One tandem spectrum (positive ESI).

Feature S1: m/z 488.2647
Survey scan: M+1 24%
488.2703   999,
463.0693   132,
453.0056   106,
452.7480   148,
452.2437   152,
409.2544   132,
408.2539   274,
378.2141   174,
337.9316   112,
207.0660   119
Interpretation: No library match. Ranked ion formulas (unconfirmed): C27H38NO7+ 0.16. Neutral losses: 2 H2O to 452.2437. Eluted at 12.3 min. Collision energy 15.

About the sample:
Instrument: Waters SYNAPT G2-S
